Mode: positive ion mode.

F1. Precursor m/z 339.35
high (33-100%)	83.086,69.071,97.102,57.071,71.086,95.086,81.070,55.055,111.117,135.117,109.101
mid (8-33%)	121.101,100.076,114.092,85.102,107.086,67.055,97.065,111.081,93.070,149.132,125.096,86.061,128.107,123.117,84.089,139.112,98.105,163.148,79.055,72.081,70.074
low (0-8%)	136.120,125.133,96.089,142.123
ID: Fragments with one fitting formula: 139.112 C9H15O+, 128.107 C7H14NO+, 125.133 C9H17+, 125.096 C8H13O+, 114.092 C6H12NO+, 111.117 C8H15+, 111.081 C7H11O+, 109.101 C8H13+, 107.086 C8H11+, 100.076 C5H10NO+, 97.102 C7H13+, 97.065 C6H9O+, 95.086 C7H11+, 93.070 C7H9+, 86.061 C4H8NO+, 85.102 C6H13+, 83.086 C6H11+, 81.070 C6H9+, 79.055 C6H7+, 72.081 C4H10N+, 71.086 C5H11+, 69.071 C5H9+, 67.055 C5H7+. Elutes at 8.4 min.

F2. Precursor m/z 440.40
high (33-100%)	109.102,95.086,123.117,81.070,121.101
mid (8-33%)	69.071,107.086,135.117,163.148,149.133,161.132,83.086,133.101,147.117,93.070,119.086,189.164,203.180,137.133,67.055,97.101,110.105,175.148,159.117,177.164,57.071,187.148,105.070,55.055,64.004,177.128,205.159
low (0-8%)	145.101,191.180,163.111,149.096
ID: Fragments with one fitting formula: 163.148 C12H19+, 161.132 C12H17+, 159.117 C12H15+, 149.133 C11H17+, 149.096 C10H13O+, 145.101 C11H13+, 137.133 C10H17+, 119.086 C9H11+, 109.102 C8H13+, 107.086 C8H11+, 105.070 C8H9+, 97.101 C7H13+, 95.086 C7H11+, 93.070 C7H9+, 83.086 C6H11+, 81.070 C6H9+, 69.071 C5H9+, 67.055 C5H7+. Elutes at 8.4 min.

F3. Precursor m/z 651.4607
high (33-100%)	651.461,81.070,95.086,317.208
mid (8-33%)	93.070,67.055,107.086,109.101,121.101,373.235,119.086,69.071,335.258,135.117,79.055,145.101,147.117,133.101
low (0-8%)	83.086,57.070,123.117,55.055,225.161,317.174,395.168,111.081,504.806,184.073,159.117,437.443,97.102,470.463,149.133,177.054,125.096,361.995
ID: Fragments with one fitting formula: 159.117 C12H15+, 149.133 C11H17+, 145.101 C11H13+, 125.096 C8H13O+, 119.086 C9H11+, 111.081 C7H11O+, 109.101 C8H13+, 107.086 C8H11+, 97.102 C7H13+, 95.086 C7H11+, 93.070 C7H9+, 83.086 C6H11+, 81.070 C6H9+, 79.055 C6H7+, 69.071 C5H9+, 67.055 C5H7+, 57.070 C4H9+. Elutes at 8.4 min.

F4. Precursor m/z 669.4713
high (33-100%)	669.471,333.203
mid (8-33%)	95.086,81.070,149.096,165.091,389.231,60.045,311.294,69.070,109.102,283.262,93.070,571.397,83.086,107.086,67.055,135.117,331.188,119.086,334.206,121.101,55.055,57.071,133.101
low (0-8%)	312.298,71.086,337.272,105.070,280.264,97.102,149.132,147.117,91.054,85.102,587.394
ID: Fragments with one fitting formula: 149.132 C11H17+, 149.096 C10H13O+, 119.086 C9H11+, 109.102 C8H13+, 107.086 C8H11+, 105.070 C8H9+, 97.102 C7H13+, 95.086 C7H11+, 93.070 C7H9+, 91.054 C7H7+, 85.102 C6H13+, 83.086 C6H11+, 81.070 C6H9+, 71.086 C5H11+, 69.070 C5H9+, 67.055 C5H7+, 60.045 C2H6NO+, 57.071 C4H9+. Elutes at 8.4 min.

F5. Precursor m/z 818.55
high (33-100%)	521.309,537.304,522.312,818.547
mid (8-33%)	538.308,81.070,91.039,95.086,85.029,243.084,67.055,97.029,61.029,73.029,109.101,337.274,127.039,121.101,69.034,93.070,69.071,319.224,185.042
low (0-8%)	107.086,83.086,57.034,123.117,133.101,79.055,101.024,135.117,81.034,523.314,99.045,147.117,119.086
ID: Fragments with one fitting formula: 127.039 C6H7O3+, 109.101 C8H13+, 107.086 C8H11+, 101.024 C4H5O3+, 99.045 C5H7O2+, 97.029 C5H5O2+, 95.086 C7H11+, 93.070 C7H9+, 91.039 C3H7O3+, 85.029 C4H5O2+, 83.086 C6H11+, 81.070 C6H9+, 81.034 C5H5O+, 79.055 C6H7+, 73.029 C3H5O2+, 69.071 C5H9+, 69.034 C4H5O+, 67.055 C5H7+. Elutes at 8.4 min.

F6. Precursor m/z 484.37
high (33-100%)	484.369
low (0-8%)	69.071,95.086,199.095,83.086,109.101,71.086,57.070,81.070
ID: Fragments with one fitting formula: 109.101 C8H13+, 95.086 C7H11+, 83.086 C6H11+, 81.070 C6H9+, 71.086 C5H11+, 69.071 C5H9+, 57.070 C4H9+. Elutes at 8.4 min.

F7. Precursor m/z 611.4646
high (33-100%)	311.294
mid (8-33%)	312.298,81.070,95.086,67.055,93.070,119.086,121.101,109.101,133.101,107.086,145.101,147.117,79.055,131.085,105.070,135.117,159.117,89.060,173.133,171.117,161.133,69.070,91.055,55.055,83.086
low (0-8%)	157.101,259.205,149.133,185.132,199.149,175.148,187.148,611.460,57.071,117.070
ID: Fragments with one fitting formula: 173.133 C13H17+, 171.117 C13H15+, 161.133 C12H17+, 159.117 C12H15+, 157.101 C12H13+, 149.133 C11H17+, 145.101 C11H13+, 131.085 C10H11+, 119.086 C9H11+, 109.101 C8H13+, 107.086 C8H11+, 105.070 C8H9+, 95.086 C7H11+, 93.070 C7H9+, 91.055 C7H7+, 89.060 C4H9O2+, 83.086 C6H11+, 81.070 C6H9+, 79.055 C6H7+, 69.070 C5H9+, 67.055 C5H7+. Elutes at 8.4 min.

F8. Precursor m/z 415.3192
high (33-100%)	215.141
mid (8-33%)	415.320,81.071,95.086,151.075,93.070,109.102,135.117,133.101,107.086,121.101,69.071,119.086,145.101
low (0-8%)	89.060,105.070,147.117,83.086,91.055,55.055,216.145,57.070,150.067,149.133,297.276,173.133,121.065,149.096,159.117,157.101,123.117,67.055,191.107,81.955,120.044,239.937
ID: Fragments with one fitting formula: 145.101 C11H13+, 119.086 C9H11+, 109.102 C8H13+, 107.086 C8H11+, 105.070 C8H9+, 95.086 C7H11+, 93.070 C7H9+, 91.055 C7H7+, 89.060 C4H9O2+, 83.086 C6H11+, 81.071 C6H9+, 69.071 C5H9+, 57.070 C4H9+. Elutes at 8.4 min.

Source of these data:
Sample origin: Euphorbiaceae
Mass spectrometer: Q-Exactive Plus
Preparation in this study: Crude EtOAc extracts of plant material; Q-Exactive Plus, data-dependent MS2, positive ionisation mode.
Material: plant crude extract
Extract: ethyl acetate
Setting: New Caledonia
Method: Q-Exactive Plus, ddMS2, positive mode
Title: New Caledonian Euphorbiaceae part1
MassIVE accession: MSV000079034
